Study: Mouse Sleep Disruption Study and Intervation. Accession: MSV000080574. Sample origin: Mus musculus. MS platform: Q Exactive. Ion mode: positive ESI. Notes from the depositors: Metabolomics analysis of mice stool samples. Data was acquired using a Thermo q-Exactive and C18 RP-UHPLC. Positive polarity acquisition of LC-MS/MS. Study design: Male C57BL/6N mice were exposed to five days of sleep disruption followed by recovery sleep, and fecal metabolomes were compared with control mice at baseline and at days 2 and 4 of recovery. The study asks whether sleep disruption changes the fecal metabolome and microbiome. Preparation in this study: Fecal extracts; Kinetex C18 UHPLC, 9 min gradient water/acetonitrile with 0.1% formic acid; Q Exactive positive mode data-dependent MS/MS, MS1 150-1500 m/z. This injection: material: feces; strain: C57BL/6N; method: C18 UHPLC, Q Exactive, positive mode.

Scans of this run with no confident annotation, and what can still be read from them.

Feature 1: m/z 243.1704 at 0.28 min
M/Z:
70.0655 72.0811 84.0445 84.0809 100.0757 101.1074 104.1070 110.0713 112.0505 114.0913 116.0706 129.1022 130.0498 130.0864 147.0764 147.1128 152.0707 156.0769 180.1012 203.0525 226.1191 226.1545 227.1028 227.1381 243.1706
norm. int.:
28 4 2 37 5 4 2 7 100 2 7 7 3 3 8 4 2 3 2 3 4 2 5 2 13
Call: Tentative composition C12H23N2O3+. This ion alone may not settle the call.

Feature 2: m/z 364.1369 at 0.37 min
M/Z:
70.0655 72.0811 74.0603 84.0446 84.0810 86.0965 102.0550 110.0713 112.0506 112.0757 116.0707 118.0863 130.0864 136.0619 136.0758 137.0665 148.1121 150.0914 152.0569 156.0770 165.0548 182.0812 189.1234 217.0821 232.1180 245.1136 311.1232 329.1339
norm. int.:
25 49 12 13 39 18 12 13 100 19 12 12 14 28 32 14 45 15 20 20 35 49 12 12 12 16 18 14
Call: By mass alone: 148.1121 C10H14N+, 118.0863 C5H12NO2+, 116.0707 C5H10NO2+, 102.0550 C4H8NO2+, 86.0965 C5H12N+, 84.0810 C5H10N+, 84.0446 C4H6NO+, 74.0603 C3H8NO+, 72.0811 C4H10N+, 70.0655 C4H8N+. Commonly read as 86.0965 (leucine or isoleucine immonium), 84.0810 (lysine or pipecolate immonium), 70.0655 (proline immonium), though other structures fit. Formula: undetermined. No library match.

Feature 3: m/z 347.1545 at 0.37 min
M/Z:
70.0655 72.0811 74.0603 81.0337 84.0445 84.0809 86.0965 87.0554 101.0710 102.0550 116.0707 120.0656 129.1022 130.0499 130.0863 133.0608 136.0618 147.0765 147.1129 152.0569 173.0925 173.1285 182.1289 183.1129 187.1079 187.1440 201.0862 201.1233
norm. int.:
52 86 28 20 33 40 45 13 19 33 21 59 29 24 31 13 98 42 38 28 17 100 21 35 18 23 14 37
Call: By mass alone: 147.1129 C6H15N2O2+, 147.0765 C5H11N2O3+, 130.0499 C5H8NO3+, 116.0707 C5H10NO2+, 102.0550 C4H8NO2+, 101.0710 C4H9N2O+, 87.0554 C3H7N2O+, 86.0965 C5H12N+, 84.0809 C5H10N+, 84.0445 C4H6NO+, 74.0603 C3H8NO+, 72.0811 C4H10N+, 70.0655 C4H8N+. Commonly read as 86.0965 (leucine or isoleucine immonium), 84.0809 (lysine or pipecolate immonium), 84.0445 (glutamate or glutamine fragment), though other structures fit. Formula: undetermined. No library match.

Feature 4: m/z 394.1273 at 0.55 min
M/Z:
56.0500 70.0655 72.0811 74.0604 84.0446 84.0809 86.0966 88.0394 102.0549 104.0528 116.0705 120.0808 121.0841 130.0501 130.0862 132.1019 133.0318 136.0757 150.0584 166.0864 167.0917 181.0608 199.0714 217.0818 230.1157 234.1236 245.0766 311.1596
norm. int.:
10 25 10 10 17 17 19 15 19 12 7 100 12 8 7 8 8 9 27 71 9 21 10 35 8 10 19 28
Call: [M+H]+ of C14H23N3O8S; a weak lead is Asp-Glu-Met, CSCCC(NC(=O)C(CCC(=O)O)NC(=O)C(N)CC(=O)O)C(=O)O or something close to it.
Chance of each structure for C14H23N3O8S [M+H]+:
- Asp-Glu-Met, CSCCC(NC(=O)C(CCC(=O)O)NC(=O)C(N)CC(=O)O)C(=O)O: 21%
- something else: 79%
Peak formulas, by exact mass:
- 56.0500 C3H6N+
- 70.0655 C4H8N+
- 72.0811 C4H10N+
- 74.0604 C3H8NO+
- 84.0446 C4H6NO+
- 84.0809 C5H10N+
- 86.0966 C5H12N+
- 88.0394 C3H6NO2+
- 102.0549 C4H8NO2+
- 104.0528 C4H10NS+
- 116.0705 C5H10NO2+
- 130.0501 C5H8NO3+
- 130.0862 C6H12NO2+
- 132.1019 C6H14NO2+
- 133.0318 C5H9O2S+
- 136.0757 C8H10NO+
- 150.0584 C5H12NO2S+
- 166.0864 C9H12NO2+
- 181.0608 C8H9N2O3+
- 199.0714 C8H11N2O4+
- 217.0818 C8H13N2O5+
- 234.1236 C12H16N3O2+
- 245.0766 C9H13N2O6+

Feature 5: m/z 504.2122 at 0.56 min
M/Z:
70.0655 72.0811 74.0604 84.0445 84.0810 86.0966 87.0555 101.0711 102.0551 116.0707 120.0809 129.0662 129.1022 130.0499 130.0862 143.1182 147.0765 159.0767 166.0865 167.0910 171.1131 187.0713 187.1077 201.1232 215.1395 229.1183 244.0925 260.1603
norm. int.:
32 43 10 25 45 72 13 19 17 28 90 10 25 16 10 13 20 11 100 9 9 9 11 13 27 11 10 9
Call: By mass alone: 147.0765 C5H11N2O3+, 130.0499 C5H8NO3+, 116.0707 C5H10NO2+, 102.0551 C4H8NO2+, 101.0711 C4H9N2O+, 87.0555 C3H7N2O+, 86.0966 C5H12N+, 84.0810 C5H10N+, 84.0445 C4H6NO+, 74.0604 C3H8NO+, 72.0811 C4H10N+, 70.0655 C4H8N+. Commonly read as 86.0966 (leucine or isoleucine immonium), 84.0810 (lysine or pipecolate immonium), 84.0445 (glutamate or glutamine fragment), though other structures fit. Formula: undetermined. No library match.

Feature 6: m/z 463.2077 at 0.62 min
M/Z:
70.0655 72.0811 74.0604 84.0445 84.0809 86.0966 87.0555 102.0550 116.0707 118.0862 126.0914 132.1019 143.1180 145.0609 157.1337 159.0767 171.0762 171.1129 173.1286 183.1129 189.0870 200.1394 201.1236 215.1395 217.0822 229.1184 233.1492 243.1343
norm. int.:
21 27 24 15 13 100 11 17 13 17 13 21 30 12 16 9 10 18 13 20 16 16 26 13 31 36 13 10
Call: Tentative composition C23H31N2O8+.
Peak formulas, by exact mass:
- 70.0655 C4H8N+
- 72.0811 C4H10N+
- 74.0604 C3H8NO+
- 84.0445 C4H6NO+
- 84.0809 C5H10N+
- 86.0966 C5H12N+
- 87.0555 C3H7N2O+
- 102.0550 C4H8NO2+
- 116.0707 C5H10NO2+
- 118.0862 C5H12NO2+
- 126.0914 C7H12NO+
- 132.1019 C6H14NO2+
- 143.1180 C7H15N2O+
- 145.0609 C5H9N2O3+
- 157.1337 C8H17N2O+
- 159.0767 C6H11N2O3+
- 171.0762 C7H11N2O3+
- 171.1129 C8H15N2O2+
- 173.1286 C8H17N2O2+
- 183.1129 C9H15N2O2+
- 189.0870 C7H13N2O4+
- 201.1236 C9H17N2O3+
- 215.1395 C10H19N2O3+
- 217.0822 C8H13N2O5+
- 229.1184 C10H17N2O4+
- 233.1492 C10H21N2O4+
- 243.1343 C11H19N2O4+

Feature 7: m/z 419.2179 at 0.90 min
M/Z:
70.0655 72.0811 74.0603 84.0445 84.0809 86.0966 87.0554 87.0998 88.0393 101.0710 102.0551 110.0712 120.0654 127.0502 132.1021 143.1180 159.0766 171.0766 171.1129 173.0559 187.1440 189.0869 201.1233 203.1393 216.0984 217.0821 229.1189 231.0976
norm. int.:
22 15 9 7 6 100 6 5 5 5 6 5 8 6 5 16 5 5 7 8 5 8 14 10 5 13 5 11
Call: By mass alone: 127.0502 C5H7N2O2+, 102.0551 C4H8NO2+, 87.0554 C3H7N2O+, 86.0966 C5H12N+, 84.0809 C5H10N+, 84.0445 C4H6NO+, 74.0603 C3H8NO+, 72.0811 C4H10N+, 70.0655 C4H8N+. Commonly read as 86.0966 (leucine or isoleucine immonium), 70.0655 (proline immonium), though other structures fit. Candidate ion formulas, none certain: C22H31N2O6+ (100% of fragment height). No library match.

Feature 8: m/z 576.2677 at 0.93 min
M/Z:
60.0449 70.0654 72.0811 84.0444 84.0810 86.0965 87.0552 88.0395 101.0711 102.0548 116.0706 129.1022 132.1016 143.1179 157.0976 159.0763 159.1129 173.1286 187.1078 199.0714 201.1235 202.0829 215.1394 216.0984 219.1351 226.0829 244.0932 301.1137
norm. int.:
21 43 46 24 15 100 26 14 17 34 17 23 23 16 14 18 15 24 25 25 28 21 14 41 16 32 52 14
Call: Tentative composition C27H38N5O9+.
Peak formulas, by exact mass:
- 60.0449 C2H6NO+
- 70.0654 C4H8N+
- 72.0811 C4H10N+
- 84.0444 C4H6NO+
- 84.0810 C5H10N+
- 86.0965 C5H12N+
- 87.0552 C3H7N2O+
- 88.0395 C3H6NO2+
- 101.0711 C4H9N2O+
- 102.0548 C4H8NO2+
- 116.0706 C5H10NO2+
- 129.1022 C6H13N2O+
- 132.1016 C6H14NO2+
- 143.1179 C7H15N2O+
- 157.0976 C7H13N2O2+
- 159.0763 C6H11N2O3+
- 159.1129 C7H15N2O2+
- 173.1286 C8H17N2O2+
- 187.1078 C8H15N2O3+
- 199.0714 C8H11N2O4+
- 201.1235 C9H17N2O3+
- 202.0829 C7H12N3O4+
- 215.1394 C10H19N2O3+
- 216.0984 C8H14N3O4+
- 219.1351 C9H19N2O4+
- 226.0829 C9H12N3O4+
- 244.0932 C9H14N3O5+
- 301.1137 C11H17N4O6+

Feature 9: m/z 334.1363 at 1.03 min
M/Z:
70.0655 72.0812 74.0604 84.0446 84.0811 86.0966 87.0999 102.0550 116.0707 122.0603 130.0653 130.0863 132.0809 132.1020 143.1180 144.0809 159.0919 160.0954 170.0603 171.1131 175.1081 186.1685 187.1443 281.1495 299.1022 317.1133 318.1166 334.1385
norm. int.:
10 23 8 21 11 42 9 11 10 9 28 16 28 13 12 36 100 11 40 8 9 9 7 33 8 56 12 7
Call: By mass alone: 159.0919 C10H11N2+, 144.0809 C10H10N+, 132.0809 C9H10N+, 130.0653 C9H8N+, 116.0707 C5H10NO2+, 102.0550 C4H8NO2+, 86.0966 C5H12N+, 84.0811 C5H10N+, 84.0446 C4H6NO+, 74.0604 C3H8NO+, 72.0812 C4H10N+, 70.0655 C4H8N+. Commonly read as 159.0919 (tryptophan immonium), 130.0653 (indole methylene), 86.0966 (leucine or isoleucine immonium), though other structures fit. Formula: undetermined. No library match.

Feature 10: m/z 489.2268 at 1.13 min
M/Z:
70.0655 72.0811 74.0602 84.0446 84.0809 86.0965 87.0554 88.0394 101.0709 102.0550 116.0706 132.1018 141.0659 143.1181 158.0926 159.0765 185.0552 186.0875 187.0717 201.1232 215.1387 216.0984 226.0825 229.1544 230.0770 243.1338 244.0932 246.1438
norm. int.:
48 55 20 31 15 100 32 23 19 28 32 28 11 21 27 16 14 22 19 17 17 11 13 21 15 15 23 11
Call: [M+H]+ of C19H32N6O9; a weak lead is CCC(C)C(NC(=O)C(CC(N)=O)NC(=O)C(CCC(=O)O)NC(=O)C(N)CC(N)=O)C(=O)O or something close to it.
Chance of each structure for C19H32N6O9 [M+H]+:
- CCC(C)C(NC(=O)C(CC(N)=O)NC(=O)C(CCC(=O)O)NC(=O)C(N)CC(N)=O)C(=O)O: 19%
- CC(C)CC(NC(=O)C(CC(N)=O)NC(=O)C(CCC(=O)O)NC(=O)C(N)CC(N)=O)C(=O)O (in silico): 5%
- something else: 76%
Peak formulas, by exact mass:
- 70.0655 C4H8N+
- 72.0811 C4H10N+
- 74.0602 C3H8NO+
- 84.0446 C4H6NO+
- 84.0809 C5H10N+
- 86.0965 C5H12N+
- 87.0554 C3H7N2O+
- 88.0394 C3H6NO2+
- 101.0709 C4H9N2O+
- 102.0550 C4H8NO2+
- 116.0706 C5H10NO2+
- 132.1018 C6H14NO2+
- 141.0659 C6H9N2O2+
- 143.1181 C7H15N2O+
- 158.0926 C6H12N3O2+
- 159.0765 C6H11N2O3+
- 185.0552 C7H9N2O4+
- 186.0875 C7H12N3O3+
- 201.1232 C9H17N2O3+
- 215.1387 C10H19N2O3+
- 216.0984 C8H14N3O4+
- 226.0825 C9H12N3O4+
- 229.1544 C11H21N2O3+
- 230.0770 C8H12N3O5+
- 243.1338 C11H19N2O4+
- 244.0932 C9H14N3O5+

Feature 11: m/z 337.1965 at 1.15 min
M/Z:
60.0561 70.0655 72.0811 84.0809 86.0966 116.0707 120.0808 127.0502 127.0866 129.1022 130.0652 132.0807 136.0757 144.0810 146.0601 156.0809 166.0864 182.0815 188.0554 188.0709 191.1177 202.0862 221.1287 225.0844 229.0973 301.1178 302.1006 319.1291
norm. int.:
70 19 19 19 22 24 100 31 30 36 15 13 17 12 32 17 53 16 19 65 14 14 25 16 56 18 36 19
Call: By mass alone: 144.0810 C10H10N+, 132.0807 C9H10N+, 130.0652 C9H8N+, 127.0502 C5H7N2O2+, 116.0707 C5H10NO2+, 86.0966 C5H12N+, 84.0809 C5H10N+, 72.0811 C4H10N+, 70.0655 C4H8N+. Commonly read as 130.0652 (indole methylene), 86.0966 (leucine or isoleucine immonium), 84.0809 (lysine or pipecolate immonium), though other structures fit. Formula: undetermined. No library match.

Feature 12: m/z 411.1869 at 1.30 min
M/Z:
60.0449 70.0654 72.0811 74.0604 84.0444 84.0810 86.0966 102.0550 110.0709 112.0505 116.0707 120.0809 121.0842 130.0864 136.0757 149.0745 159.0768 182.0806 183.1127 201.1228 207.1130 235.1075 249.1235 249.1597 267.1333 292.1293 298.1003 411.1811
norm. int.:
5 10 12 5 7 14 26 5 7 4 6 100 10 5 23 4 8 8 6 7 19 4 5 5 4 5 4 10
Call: Candidate ion formulas, none certain: C18H27N4O7+ (100% of fragment height). The first would be C18H26N4O7 as [M+H]+. Under C18H27N4O7+: fragment formulas: 292.1293 C14H18N3O4+, 267.1333 C13H19N2O4+, 249.1597 C14H21N2O2+, 249.1235 C13H17N2O3+, 235.1075 C12H15N2O3+, 207.1130 C11H15N2O2+, 201.1228 C9H17N2O3+, 183.1127 C9H15N2O2+, 182.0806 C9H12NO3+, 159.0768 C6H11N2O3+, 136.0757 C8H10NO+, 130.0864 C6H12NO2+, 116.0707 C5H10NO2+, 112.0505 C4H6N3O+, 110.0709 C5H8N3+, 102.0550 C4H8NO2+, 86.0966 C5H12N+, 84.0810 C5H10N+, 84.0444 C4H6NO+, 74.0604 C3H8NO+, 72.0811 C4H10N+, 70.0654 C4H8N+, 60.0449 C2H6NO+. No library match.

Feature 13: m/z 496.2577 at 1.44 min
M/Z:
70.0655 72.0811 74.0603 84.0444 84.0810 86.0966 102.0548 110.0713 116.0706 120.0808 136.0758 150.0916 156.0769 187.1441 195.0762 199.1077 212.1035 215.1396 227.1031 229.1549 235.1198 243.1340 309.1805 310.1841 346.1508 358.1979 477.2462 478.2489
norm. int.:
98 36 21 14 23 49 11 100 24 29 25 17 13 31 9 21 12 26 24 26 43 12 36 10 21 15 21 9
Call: By mass alone: 116.0706 C5H10NO2+, 102.0548 C4H8NO2+, 86.0966 C5H12N+, 84.0810 C5H10N+, 84.0444 C4H6NO+, 74.0603 C3H8NO+, 72.0811 C4H10N+, 70.0655 C4H8N+. Commonly read as 86.0966 (leucine or isoleucine immonium), 84.0810 (lysine or pipecolate immonium), 70.0655 (proline immonium), though other structures fit. Formula: undetermined. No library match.

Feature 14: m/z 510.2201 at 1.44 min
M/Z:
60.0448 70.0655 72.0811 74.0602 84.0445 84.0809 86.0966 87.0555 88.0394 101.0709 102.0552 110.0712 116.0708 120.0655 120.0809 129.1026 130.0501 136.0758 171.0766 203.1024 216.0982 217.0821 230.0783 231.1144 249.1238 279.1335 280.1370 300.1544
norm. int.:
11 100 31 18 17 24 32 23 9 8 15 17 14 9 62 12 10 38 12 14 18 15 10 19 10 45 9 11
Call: By mass alone: 130.0501 C5H8NO3+, 116.0708 C5H10NO2+, 102.0552 C4H8NO2+, 101.0709 C4H9N2O+, 88.0394 C3H6NO2+, 87.0555 C3H7N2O+, 86.0966 C5H12N+, 84.0809 C5H10N+, 84.0445 C4H6NO+, 74.0602 C3H8NO+, 72.0811 C4H10N+, 70.0655 C4H8N+, 60.0448 C2H6NO+. Commonly read as 86.0966 (leucine or isoleucine immonium), 84.0809 (lysine or pipecolate immonium), 84.0445 (glutamate or glutamine fragment), though other structures fit. Formula: undetermined. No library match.

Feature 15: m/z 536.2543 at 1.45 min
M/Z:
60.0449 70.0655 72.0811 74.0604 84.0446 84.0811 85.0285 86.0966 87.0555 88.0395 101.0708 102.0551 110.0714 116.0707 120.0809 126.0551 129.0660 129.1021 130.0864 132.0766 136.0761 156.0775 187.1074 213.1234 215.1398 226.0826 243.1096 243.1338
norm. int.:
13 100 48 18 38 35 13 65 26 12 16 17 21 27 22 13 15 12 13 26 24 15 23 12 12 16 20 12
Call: Tentative composition C21H38N5O11+. This ion alone may not settle the call.
Peak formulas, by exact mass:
- 60.0449 C2H6NO+
- 70.0655 C4H8N+
- 72.0811 C4H10N+
- 74.0604 C3H8NO+
- 84.0446 C4H6NO+
- 84.0811 C5H10N+
- 85.0285 C4H5O2+
- 86.0966 C5H12N+
- 87.0555 C3H7N2O+
- 88.0395 C3H6NO2+
- 101.0708 C4H9N2O+
- 102.0551 C4H8NO2+
- 110.0714 C5H8N3+
- 116.0707 C5H10NO2+
- 126.0551 C6H8NO2+
- 129.0660 C5H9N2O2+
- 129.1021 C6H13N2O+
- 130.0864 C6H12NO2+
- 132.0766 C4H10N3O2+
- 136.0761 C8H10NO+
- 156.0775 C6H10N3O2+
- 187.1074 C8H15N2O3+
- 213.1234 C10H17N2O3+
- 215.1398 C10H19N2O3+
- 226.0826 C9H12N3O4+
- 243.1096 C9H15N4O4+
- 243.1338 C11H19N2O4+

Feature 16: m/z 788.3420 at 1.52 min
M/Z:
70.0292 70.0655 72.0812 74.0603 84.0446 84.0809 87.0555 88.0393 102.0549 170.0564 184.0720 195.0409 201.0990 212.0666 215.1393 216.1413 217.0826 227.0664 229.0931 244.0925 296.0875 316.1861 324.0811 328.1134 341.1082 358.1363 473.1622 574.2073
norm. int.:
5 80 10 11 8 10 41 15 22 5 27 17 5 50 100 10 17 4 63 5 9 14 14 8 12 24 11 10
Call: Ion C31H50N9O15+, likely [M+H]+ of C31H49N9O15; structure open.
Peak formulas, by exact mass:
- 70.0292 C3H4NO+
- 70.0655 C4H8N+
- 72.0812 C4H10N+
- 74.0603 C3H8NO+
- 84.0446 C4H6NO+
- 84.0809 C5H10N+
- 87.0555 C3H7N2O+
- 88.0393 C3H6NO2+
- 102.0549 C4H8NO2+
- 170.0564 C6H8N3O3+
- 184.0720 C7H10N3O3+
- 201.0990 C7H13N4O3+
- 212.0666 C8H10N3O4+
- 215.1393 C10H19N2O3+
- 244.0925 C9H14N3O5+

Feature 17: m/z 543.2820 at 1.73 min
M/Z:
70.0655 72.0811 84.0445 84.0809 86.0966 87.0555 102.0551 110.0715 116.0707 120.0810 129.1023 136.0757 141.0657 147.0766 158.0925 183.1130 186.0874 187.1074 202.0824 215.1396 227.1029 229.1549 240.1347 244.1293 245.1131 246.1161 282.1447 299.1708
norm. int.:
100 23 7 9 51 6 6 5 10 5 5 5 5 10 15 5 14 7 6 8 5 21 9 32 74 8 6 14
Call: By mass alone: 116.0707 C5H10NO2+, 102.0551 C4H8NO2+, 87.0555 C3H7N2O+, 86.0966 C5H12N+, 84.0809 C5H10N+, 84.0445 C4H6NO+, 72.0811 C4H10N+, 70.0655 C4H8N+. Commonly read as 86.0966 (leucine or isoleucine immonium), 70.0655 (proline immonium), though other structures fit. Formula: undetermined. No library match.

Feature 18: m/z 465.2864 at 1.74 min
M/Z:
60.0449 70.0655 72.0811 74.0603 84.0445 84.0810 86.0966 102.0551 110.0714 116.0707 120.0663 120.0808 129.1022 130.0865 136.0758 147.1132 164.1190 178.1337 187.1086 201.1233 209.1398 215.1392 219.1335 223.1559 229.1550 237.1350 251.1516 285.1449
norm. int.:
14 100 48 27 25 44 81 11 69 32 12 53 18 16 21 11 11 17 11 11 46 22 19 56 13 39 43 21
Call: By mass alone: 116.0707 C5H10NO2+, 102.0551 C4H8NO2+, 86.0966 C5H12N+, 84.0810 C5H10N+, 84.0445 C4H6NO+, 74.0603 C3H8NO+, 72.0811 C4H10N+, 70.0655 C4H8N+, 60.0449 C2H6NO+. Commonly read as 86.0966 (leucine or isoleucine immonium), 84.0810 (lysine or pipecolate immonium), 84.0445 (glutamate or glutamine fragment), though other structures fit. Candidate ion formulas, none certain: C27H37N4O3+ (93% of fragment height). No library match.

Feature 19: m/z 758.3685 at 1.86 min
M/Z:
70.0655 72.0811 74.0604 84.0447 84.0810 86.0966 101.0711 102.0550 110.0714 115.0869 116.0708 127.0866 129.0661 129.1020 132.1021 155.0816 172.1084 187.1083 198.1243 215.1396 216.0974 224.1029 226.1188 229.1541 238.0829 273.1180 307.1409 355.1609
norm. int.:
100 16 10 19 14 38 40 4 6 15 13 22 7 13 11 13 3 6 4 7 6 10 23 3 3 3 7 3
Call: By mass alone: 116.0708 C5H10NO2+, 115.0869 C5H11N2O+, 101.0711 C4H9N2O+, 86.0966 C5H12N+, 84.0810 C5H10N+, 84.0447 C4H6NO+, 74.0604 C3H8NO+, 72.0811 C4H10N+, 70.0655 C4H8N+. Commonly read as 86.0966 (leucine or isoleucine immonium), 84.0447 (glutamate or glutamine fragment), 70.0655 (proline immonium), though other structures fit. Formula: undetermined. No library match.
